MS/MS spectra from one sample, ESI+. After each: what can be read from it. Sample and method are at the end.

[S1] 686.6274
252.268 15 C17H34N+
264.268 44 C18H34N+
265.252 21 C18H33O+
282.278 100 C18H36NO+
300.289 37 C18H38NO2+
318.299 6 C18H40NO3+
340.284 6 C20H38NO3+
632.596 24 C41H78NO3+
650.607 43 C41H80NO4+
668.617 55 C41H82NO5+
Assignment: Tentatively the lipid Cer 41:0;O5 (C41H83NO6, [M+H]+). RT 23.5 min.

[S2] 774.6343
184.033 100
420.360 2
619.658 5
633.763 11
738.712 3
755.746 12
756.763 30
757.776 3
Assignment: Ion formula probably C44H89NO7P+. A better scan would help confirm this. RT 23.3 min.

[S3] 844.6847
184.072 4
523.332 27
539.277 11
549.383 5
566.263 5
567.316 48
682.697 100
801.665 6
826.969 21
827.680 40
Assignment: Composition C48H94NO10+; not identified further. A better scan would help confirm this. RT 23.6 min.

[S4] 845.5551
523.338 36 C31H45N3O4+•
537.330 5 C32H45N2O5+
539.341 14 C39H43N2+
549.335 7 C38H45O3+
566.586 6
567.334 63 C40H43N2O+
683.724 9
801.656 11
817.698 4
827.617 100
Assignment: Ion formula probably C53H73N4O5+. Class: Tetrapyrroles and derivatives. A better scan would help confirm this. RT 23.5 min.

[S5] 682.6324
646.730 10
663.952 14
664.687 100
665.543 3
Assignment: Ion formula probably C42H84NO5+. Some main peaks are unassigned, so the spectrum may be mixed. RT 23.6 min.

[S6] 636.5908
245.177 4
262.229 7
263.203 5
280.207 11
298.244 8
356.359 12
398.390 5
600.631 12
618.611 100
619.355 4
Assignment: Composition C40H78NO4+; not identified further. A better scan would help confirm this. Some main peaks are unassigned, so the spectrum may be mixed. RT 23.5 min.

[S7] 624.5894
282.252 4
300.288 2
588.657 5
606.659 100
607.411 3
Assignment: Ion formula probably C39H78NO4+. A better scan would help confirm this. Some main peaks are unassigned, so the spectrum may be mixed. RT 23.3 min.

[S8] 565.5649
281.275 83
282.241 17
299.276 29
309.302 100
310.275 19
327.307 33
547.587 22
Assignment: Ion formula probably C36H73N2O2+. A better scan would help confirm this. RT 23.3 min.

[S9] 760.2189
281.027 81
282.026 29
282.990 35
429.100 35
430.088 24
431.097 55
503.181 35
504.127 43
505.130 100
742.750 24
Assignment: Reads as siloxane background ion. A better scan would help confirm this. RT 23.2 min.

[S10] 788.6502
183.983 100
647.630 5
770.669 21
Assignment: Ion formula probably C45H91NO7P+. Some main peaks are unassigned, so the spectrum may be mixed. RT 23.5 min.

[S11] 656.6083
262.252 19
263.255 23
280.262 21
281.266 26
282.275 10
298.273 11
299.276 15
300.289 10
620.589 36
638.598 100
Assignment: Ion formula probably C40H80NO5+. What was isolated is the M+2 isotope of that ion. RT 23.4 min.

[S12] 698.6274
95.085 10 C7H11+
245.226 13 C18H29+
262.252 66 C18H32N+
263.236 18 C18H31O+
278.247 10 C18H32NO+
280.263 71 C18H34NO+
298.273 36 C18H36NO2+
644.596 25 C42H78NO3+
662.606 57 C42H80NO4+
680.616 100 C42H82NO5+
Assignment: Likely formula C42H83NO6 ([M+H]+, ion C42H84NO6+). Class: Sphingolipids. RT 23.5 min.

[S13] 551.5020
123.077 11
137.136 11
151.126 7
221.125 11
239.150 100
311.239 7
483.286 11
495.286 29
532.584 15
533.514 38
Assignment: Composition C35H67O4+; not identified further. A better scan would help confirm this. RT 23.5 min.

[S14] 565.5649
281.294 30 C18H37N2+
282.278 100 C18H36NO+
299.305 48 C18H39N2O+
309.325 29 C20H41N2+
310.309 100 C20H40NO+
327.336 45 C20H43N2O+
565.569 7 C36H73N2O2+ precursor
Assignment: Likely N-[2-(hexadecanoylamino)ethyl]octadecanamide, CCCCCCCCCCCCCCCCCC(=O)NCCNC(=O)CCCCCCCCCCCCCCC or a close isomer (C36H72N2O2, [M+H]+). Class: Fatty Acyls. RT 23.3 min.
Ranked candidates for C36H72N2O2 [M+H]+: N-[2-(hexadecanoylamino)ethyl]octadecanamide, CCCCCCCCCCCCCCCCCC(=O)NCCNC(=O)CCCCCCCCCCCCCCC 0.73; none of these 0.27

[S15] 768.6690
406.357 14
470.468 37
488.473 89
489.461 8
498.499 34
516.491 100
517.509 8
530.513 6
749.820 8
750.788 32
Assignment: Composition C46H90NO7+; not identified further. A better scan would help confirm this. RT 23.4 min.

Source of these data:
Source given for the study: soil microbial community
MS platform: LTQ Orbitrap Velos Pro
Treatment: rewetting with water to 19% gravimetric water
Material: arid grassland soil
Time: 20 min after wet-up
Method: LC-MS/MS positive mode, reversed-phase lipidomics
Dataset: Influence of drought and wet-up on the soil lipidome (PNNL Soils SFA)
Tags: soil lipidomics, drought, wet-up
Repository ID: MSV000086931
